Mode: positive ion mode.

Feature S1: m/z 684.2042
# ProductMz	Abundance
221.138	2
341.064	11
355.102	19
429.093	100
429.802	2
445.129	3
Likely siloxane background ion. A better scan would help confirm this. (p = 0.93). It comes off at 21.5 min.

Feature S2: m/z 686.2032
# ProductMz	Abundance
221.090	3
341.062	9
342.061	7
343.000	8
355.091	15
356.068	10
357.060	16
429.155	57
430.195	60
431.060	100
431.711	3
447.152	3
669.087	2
Likely siloxane background ion. A better scan would help confirm this. (p = 0.93). It comes off at 21.5 min.

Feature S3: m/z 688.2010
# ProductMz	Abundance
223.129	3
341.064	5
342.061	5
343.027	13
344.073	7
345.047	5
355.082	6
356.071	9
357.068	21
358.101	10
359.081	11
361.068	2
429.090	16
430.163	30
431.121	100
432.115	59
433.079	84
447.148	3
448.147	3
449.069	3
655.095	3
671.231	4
Tentative formulas, best first: C36H34NO13+ (95% of fragment height). It comes off at 21.5 min.

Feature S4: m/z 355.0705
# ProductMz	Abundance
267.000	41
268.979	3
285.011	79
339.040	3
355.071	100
Likely siloxane background ion. (p = 0.95). It comes off at 21.5 min.

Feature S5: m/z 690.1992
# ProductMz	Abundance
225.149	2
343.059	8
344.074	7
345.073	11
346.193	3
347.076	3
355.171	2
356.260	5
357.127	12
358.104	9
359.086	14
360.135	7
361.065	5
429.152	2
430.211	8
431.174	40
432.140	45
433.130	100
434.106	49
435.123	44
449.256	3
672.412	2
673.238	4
Tentative formulas, best first: C25H41NO19P+ (97% of fragment height). It comes off at 21.6 min.

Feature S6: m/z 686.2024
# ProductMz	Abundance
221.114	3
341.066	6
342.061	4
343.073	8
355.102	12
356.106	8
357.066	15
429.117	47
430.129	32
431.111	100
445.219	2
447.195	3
Likely siloxane background ion. A better scan would help confirm this. (p = 0.93). It comes off at 21.6 min.

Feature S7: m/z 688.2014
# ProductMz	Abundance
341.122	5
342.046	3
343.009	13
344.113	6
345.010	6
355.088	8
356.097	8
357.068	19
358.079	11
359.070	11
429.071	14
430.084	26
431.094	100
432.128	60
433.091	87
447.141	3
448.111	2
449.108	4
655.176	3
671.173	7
Tentative formulas, best first: C36H34NO13+ (100% of fragment height). It comes off at 21.7 min.

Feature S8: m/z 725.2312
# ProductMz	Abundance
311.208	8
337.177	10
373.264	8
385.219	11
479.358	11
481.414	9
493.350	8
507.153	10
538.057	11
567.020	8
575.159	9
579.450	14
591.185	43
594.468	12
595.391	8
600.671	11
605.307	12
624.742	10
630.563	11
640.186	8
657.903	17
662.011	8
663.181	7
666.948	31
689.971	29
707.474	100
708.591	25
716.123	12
Best ion formula, uncertain: C33H41O18+. A better scan would help confirm this. It comes off at 21.7 min.

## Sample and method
MS platform: LTQ Velos ETD
Run type: blank
Method: lipidomics LC-MS/MS positive mode
Study: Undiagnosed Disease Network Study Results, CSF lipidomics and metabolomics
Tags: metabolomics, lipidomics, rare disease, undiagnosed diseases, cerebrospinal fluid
